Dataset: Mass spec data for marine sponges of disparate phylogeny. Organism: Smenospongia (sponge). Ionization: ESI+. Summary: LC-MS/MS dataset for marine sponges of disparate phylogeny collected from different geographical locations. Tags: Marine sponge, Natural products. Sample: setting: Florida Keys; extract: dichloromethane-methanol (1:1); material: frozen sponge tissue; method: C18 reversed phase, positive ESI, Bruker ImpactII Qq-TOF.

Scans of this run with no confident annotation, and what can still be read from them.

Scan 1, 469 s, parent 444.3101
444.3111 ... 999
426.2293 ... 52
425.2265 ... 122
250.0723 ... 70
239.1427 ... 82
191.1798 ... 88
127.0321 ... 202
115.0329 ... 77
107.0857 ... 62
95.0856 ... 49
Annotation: Low-mass fragments fit 107.0857 C8H11+, 95.0856 C7H11+.

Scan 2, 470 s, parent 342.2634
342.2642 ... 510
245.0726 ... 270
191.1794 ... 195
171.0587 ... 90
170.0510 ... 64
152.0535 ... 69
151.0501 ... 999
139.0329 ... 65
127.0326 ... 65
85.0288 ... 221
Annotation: Composition C19H36NO4+; not identified further. This scan alone may not settle the call. Some main peaks are unassigned, so the spectrum may be mixed.

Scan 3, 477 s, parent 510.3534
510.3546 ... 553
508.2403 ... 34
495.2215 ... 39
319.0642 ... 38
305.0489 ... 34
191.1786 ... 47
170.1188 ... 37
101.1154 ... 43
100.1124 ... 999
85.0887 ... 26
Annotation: Tentative composition C30H49NNaO4+. Another ion of the same compound would help confirm this. (p = 0.81).
Annotated peaks: 510.3546: C30H49NNaO4+ precursor | 100.1124: C6H14N+

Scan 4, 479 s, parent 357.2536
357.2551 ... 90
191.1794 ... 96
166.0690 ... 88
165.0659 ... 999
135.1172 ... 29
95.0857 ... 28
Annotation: Tentative composition C22H33N2O2+. (p = 0.83).
Annotated peaks: 357.2551: C22H33N2O2+ precursor | 165.0659: C8H9N2O2+ loss of C14H24

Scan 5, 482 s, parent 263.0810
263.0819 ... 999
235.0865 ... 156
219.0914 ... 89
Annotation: Likely formula C16H10N2O2 ([M+H]+, ion C16H11N2O2+). (p = 0.73).
Annotated peaks: 263.0819: C16H11N2O2+ precursor | 235.0865: C15H11N2O+ loss of CO | 219.0914: C15H11N2+ loss of CO2

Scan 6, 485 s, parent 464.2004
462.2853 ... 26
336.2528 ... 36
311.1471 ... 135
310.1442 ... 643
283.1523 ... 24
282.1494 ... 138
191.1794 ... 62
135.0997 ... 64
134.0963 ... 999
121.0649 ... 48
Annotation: Low-mass fragments fit 134.0963 C9H12N+. Ranked ion formulas (unconfirmed): C26H30N3O3S+ (91% of fragment height).

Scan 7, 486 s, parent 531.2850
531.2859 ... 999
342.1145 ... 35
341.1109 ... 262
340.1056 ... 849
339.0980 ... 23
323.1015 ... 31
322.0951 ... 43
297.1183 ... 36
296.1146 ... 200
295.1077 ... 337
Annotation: Ranked ion formulas (unconfirmed): C32H39N2O5+ (88% of fragment height).

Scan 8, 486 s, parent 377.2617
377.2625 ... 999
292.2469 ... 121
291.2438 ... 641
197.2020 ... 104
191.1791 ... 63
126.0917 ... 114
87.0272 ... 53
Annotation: Tentative composition C21H34N3O3+. What was isolated is the M+1 isotope of that ion. (p = 0.53)
